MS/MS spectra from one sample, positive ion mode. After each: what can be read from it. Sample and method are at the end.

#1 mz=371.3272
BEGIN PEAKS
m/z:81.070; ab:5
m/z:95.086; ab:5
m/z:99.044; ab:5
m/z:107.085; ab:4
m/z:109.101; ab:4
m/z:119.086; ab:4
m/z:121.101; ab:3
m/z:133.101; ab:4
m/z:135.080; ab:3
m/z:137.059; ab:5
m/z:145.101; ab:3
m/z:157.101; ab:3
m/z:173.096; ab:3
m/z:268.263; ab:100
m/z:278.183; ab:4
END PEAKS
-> Best ion formula, uncertain: C21H43N2O3+. This scan alone may not settle the call. Confidence 0.88. Retention 9.6 min.
Assigned peaks: 81.070 = C6H9+; 95.086 = C7H11+; 99.044 = C5H7O2+; 137.059 = C8H9O2+; 268.263 = C17H34NO+

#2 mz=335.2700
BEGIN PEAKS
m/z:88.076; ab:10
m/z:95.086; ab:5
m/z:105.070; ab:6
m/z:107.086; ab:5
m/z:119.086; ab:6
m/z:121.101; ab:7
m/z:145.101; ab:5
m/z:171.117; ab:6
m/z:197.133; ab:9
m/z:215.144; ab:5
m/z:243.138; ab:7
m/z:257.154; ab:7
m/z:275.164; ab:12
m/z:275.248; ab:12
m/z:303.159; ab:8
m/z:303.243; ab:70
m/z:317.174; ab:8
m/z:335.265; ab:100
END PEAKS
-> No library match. Candidate ion formulas, none certain: C20H35N2O2+ 0.12. Mass differences fit CH4O to 303.243, C2H4O2 to 275.248. Small ions: 171.117 C13H15+, 145.101 C11H13+, 121.101 C9H13+, 119.086 C9H11+, 107.086 C8H11+, 105.070 C8H9+, 95.086 C7H11+, 88.076 C4H10NO+. Retention 9.5 min.

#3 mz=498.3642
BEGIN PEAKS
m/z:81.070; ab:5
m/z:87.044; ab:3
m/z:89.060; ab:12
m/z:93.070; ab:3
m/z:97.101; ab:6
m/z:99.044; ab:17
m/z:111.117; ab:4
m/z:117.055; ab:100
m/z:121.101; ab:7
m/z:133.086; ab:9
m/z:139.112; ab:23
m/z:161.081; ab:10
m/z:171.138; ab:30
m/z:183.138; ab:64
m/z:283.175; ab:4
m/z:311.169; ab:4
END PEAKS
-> Best ion formula, uncertain: C24H52NO9+. Confidence 0.57. Retention 9.5 min.
Assigned peaks: 81.070 = C6H9+; 89.060 = C4H9O2+; 97.101 = C7H13+; 99.044 = C5H7O2+; 117.055 = C5H9O3+; 121.101 = C9H13+; 133.086 = C6H13O3+; 139.112 = C9H15O+; 161.081 = C7H13O4+; 171.138 = C10H19O2+; 183.138 = C11H19O2+; 283.175 = C12H27O7+; 311.169 = C13H27O8+

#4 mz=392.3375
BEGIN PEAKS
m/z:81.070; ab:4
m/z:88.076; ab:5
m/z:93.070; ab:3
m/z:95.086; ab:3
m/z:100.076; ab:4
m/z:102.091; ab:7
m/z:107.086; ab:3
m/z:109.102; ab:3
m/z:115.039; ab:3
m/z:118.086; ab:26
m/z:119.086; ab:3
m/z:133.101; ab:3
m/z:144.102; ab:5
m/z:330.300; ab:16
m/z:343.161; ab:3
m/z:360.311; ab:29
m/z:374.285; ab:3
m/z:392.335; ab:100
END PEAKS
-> Best ion formula, uncertain: C21H46NO5+. Confidence 0.53. Retention 9.8 min.
Assigned peaks: 81.070 = C6H9+; 88.076 = C4H10NO+; 93.070 = C7H9+; 95.086 = C7H11+; 100.076 = C5H10NO+; 102.091 = C5H12NO+; 107.086 = C8H11+; 109.102 = C8H13+; 115.039 = C5H7O3+; 118.086 = C5H12NO2+; 119.086 = C9H11+; 133.101 = C10H13+; 144.102 = C7H14NO2+; 330.300 = C19H40NO3+ loss of C2H6O2; 360.311 = C20H42NO4+ loss of CH4O; 392.335 = C21H46NO5+ precursor

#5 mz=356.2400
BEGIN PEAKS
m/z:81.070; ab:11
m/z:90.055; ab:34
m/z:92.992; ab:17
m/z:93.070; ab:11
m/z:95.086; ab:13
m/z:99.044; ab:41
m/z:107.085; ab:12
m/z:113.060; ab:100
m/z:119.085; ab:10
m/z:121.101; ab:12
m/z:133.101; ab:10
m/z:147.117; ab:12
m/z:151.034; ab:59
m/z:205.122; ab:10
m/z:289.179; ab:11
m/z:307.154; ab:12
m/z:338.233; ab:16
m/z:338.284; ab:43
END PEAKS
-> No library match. No confident formula. Small ions: 147.117 C11H15+, 133.101 C10H13+, 121.101 C9H13+, 119.085 C9H11+, 113.060 C6H9O2+, 107.085 C8H11+, 99.044 C5H7O2+, 95.086 C7H11+, 93.070 C7H9+, 90.055 C3H8NO2+, 81.070 C6H9+. Retention 9.6 min.

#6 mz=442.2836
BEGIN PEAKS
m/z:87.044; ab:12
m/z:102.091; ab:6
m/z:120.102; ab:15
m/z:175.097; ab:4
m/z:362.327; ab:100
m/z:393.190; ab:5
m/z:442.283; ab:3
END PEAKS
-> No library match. Candidate ion formulas, none certain: C20H44NO7S+ 0.09. Mass differences fit SO3 to 362.327. Small ions: 120.102 C5H14NO2+, 102.091 C5H12NO+, 87.044 C4H7O2+. Retention 9.7 min.

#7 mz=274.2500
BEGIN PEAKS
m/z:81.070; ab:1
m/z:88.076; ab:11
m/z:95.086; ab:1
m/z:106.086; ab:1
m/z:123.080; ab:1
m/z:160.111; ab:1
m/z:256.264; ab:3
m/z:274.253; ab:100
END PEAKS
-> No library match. No confident formula. Small ions: 106.086 C4H12NO2+, 95.086 C7H11+, 88.076 C4H10NO+, 81.070 C6H9+. Retention 9.4 min.

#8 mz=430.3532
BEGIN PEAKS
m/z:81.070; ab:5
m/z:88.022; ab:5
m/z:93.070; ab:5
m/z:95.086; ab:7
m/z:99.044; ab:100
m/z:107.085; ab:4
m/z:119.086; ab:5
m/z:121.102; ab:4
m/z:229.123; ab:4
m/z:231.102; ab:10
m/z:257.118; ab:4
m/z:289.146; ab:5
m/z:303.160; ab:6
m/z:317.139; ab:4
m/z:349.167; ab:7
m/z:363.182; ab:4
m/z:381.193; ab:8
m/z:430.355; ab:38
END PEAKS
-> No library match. Candidate ion formulas, none certain: C24H48NO5+ 0.49. Small ions: 99.044 C5H7O2+, 95.086 C7H11+. Retention 9.5 min.

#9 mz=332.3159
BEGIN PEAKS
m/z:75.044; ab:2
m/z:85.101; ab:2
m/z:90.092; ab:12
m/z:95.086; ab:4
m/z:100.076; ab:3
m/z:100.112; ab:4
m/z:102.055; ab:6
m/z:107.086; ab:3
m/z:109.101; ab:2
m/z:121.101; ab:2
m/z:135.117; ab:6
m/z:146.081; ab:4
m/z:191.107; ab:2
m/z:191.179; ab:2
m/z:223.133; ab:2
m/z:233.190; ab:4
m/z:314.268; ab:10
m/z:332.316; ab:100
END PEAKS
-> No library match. No confident formula. Small ions: 121.101 C9H13+, 109.101 C8H13+, 107.086 C8H11+, 102.055 C4H8NO2+, 100.112 C6H14N+, 100.076 C5H10NO+, 95.086 C7H11+, 90.092 C4H12NO+, 85.101 C6H13+, 75.044 C3H7O2+. Retention 9.6 min.

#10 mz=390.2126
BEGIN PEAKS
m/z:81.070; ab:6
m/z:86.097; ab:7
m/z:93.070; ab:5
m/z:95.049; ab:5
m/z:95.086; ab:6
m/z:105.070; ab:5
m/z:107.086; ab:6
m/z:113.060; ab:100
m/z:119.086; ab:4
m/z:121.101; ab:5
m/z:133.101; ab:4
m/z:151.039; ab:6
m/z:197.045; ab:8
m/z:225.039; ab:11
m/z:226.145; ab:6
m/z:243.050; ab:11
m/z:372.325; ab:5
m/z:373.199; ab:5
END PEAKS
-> Best ion formula, uncertain: C18H32NO8+. Confidence 0.54. Retention 9.5 min.
Assigned peaks: 81.070 = C6H9+; 93.070 = C7H9+; 95.049 = C6H7O+; 95.086 = C7H11+; 105.070 = C8H9+; 107.086 = C8H11+; 113.060 = C6H9O2+; 119.086 = C9H11+; 121.101 = C9H13+; 133.101 = C10H13+; 151.039 = C8H7O3+; 197.045 = C9H9O5+; 226.145 = C12H20NO3+

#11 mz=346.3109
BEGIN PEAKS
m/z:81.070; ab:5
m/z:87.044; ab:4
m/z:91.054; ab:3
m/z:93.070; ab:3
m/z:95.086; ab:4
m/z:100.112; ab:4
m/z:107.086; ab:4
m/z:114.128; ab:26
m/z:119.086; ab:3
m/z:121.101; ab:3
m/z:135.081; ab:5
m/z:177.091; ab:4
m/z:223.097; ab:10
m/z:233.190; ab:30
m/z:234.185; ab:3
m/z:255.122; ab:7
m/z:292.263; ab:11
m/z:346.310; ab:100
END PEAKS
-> The ion is C23H40NO+. This scan alone may not settle the call. Confidence 0.96. Retention 9.7 min.
Assigned peaks: 81.070 = C6H9+; 91.054 = C7H7+; 93.070 = C7H9+; 95.086 = C7H11+; 100.112 = C6H14N+; 107.086 = C8H11+; 114.128 = C7H16N+; 119.086 = C9H11+; 121.101 = C9H13+; 135.081 = C9H11O+; 233.190 = C16H25O+; 234.185 = C15H24NO+; 292.263 = C19H34NO+ loss of C4H6; 346.310 = C23H40NO+ precursor

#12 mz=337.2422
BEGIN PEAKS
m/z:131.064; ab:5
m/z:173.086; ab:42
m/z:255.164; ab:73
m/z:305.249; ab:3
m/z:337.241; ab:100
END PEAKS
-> Best ion formula, uncertain: C18H33N4S+. Confidence 0.54. Retention 9.5 min.
Assigned peaks: 131.064 = C5H11N2S+; 173.086 = C6H13N4S+; 255.164 = C12H23N4S+ loss of C6H10; 337.241 = C18H33N4S+ precursor

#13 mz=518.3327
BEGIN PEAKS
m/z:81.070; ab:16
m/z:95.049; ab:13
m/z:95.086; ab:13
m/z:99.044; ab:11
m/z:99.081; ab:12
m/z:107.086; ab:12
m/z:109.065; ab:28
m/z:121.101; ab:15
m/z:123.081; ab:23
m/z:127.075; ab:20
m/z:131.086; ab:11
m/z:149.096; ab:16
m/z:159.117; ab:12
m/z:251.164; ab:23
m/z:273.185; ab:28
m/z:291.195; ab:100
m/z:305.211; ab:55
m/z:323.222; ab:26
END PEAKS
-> C26H48NO9+; most likely C26H44O9 as [M+NH4]+. No structure assigned. Confidence 0.97. Retention 9.9 min.
Assigned peaks: 81.070 = C6H9+; 95.049 = C6H7O+; 95.086 = C7H11+; 99.044 = C5H7O2+; 99.081 = C6H11O+; 107.086 = C8H11+; 109.065 = C7H9O+; 121.101 = C9H13+; 123.081 = C8H11O+; 127.075 = C7H11O2+; 131.086 = C10H11+; 149.096 = C10H13O+; 159.117 = C12H15+; 251.164 = C15H23O3+; 273.185 = C18H25O2+; 323.222 = C19H31O4+

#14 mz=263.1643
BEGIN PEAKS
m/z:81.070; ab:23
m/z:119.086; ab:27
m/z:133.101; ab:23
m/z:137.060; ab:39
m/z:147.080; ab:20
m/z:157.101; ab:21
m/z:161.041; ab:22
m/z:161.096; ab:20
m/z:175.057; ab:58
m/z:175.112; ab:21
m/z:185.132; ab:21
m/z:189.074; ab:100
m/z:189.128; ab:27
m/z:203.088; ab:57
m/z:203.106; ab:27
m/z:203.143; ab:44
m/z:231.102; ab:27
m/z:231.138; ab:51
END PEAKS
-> The ion is C16H23O3+. Confidence 1.00. Retention 9.7 min.
Assigned peaks: 81.070 = C6H9+; 119.086 = C9H11+; 133.101 = C10H13+; 137.060 = C8H9O2+; 147.080 = C10H11O+; 157.101 = C12H13+; 161.096 = C11H13O+; 175.112 = C12H15O+ loss of C4H8O2; 185.132 = C14H17+ loss of C2H6O3; 189.128 = C13H17O+ loss of C3H6O2; 203.106 = C13H15O2+ loss of C3H8O; 203.143 = C14H19O+ loss of C2H4O2; 231.138 = C15H19O2+ loss of CH4O

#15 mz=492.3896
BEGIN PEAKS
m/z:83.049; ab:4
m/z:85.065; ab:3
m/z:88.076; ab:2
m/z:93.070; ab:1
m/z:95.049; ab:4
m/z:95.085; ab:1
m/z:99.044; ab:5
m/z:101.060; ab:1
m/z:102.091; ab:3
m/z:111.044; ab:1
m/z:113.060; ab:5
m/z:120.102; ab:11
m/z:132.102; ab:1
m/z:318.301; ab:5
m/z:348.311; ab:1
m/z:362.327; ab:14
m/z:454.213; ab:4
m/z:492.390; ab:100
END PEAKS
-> C26H54NO7+; most likely C26H54NO7 as [M]+. No structure assigned. Confidence 0.75. Retention 9.5 min.
Assigned peaks: 83.049 = C5H7O+; 85.065 = C5H9O+; 88.076 = C4H10NO+; 93.070 = C7H9+; 95.049 = C6H7O+; 95.085 = C7H11+; 99.044 = C5H7O2+; 101.060 = C5H9O2+; 102.091 = C5H12NO+; 111.044 = C6H7O2+; 113.060 = C6H9O2+; 120.102 = C5H14NO2+; 132.102 = C6H14NO2+; 318.301 = C18H40NO3+; 348.311 = C19H42NO4+; 362.327 = C20H44NO4+; 492.390 = C26H54NO7+ precursor

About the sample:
Source given for the study: environmental samples
MS platform: Q Exactive
Setting: coral reef, Moorea
Material: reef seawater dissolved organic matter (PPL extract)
Extract: solid-phase extraction (PPL)
Dataset: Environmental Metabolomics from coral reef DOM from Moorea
